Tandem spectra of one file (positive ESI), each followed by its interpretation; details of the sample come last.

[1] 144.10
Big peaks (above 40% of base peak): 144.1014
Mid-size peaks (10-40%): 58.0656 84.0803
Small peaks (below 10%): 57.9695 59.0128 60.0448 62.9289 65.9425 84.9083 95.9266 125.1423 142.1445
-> Low-mass fragments fit 59.0128 C2H3O2+. Elutes at 165 s.

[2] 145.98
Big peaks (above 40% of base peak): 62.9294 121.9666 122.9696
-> Likely inorganic or metal-containing ion. Confidence 0.80. Elutes at 126 s.

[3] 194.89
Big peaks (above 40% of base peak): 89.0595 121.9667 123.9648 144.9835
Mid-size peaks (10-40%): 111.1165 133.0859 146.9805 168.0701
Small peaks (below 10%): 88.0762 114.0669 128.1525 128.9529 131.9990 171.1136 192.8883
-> Likely inorganic or metal-containing ion. Confidence 0.80. Elutes at 121 s.

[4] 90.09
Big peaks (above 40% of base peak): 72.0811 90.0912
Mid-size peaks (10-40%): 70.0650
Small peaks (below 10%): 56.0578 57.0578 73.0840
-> Low-mass fragments fit 72.0811 C4H10N+. Elutes at 108 s.

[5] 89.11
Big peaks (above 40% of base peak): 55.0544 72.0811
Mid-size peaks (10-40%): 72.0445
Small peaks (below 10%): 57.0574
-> No annotation. Elutes at 151 s.

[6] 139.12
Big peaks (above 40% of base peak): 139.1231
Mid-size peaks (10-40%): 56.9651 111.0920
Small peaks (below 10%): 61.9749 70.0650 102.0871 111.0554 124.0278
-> Not annotated. Elutes at 112 s.

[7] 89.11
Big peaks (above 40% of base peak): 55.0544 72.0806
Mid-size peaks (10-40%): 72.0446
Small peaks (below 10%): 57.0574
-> Unassigned. Elutes at 73 s.

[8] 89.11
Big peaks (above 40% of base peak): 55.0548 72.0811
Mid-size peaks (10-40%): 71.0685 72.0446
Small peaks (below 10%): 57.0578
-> Not annotated. Elutes at 9 s.

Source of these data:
Source: Homo sapiens
MS platform: Q Exactive
Sample metadata: extract: chloroform/methanol/water (1:3:1); smoking: NonSmoker; method: pHILIC, Q Exactive, positive mode MS/MS; clinical group: resistant hypertension patients; material: urine
Project: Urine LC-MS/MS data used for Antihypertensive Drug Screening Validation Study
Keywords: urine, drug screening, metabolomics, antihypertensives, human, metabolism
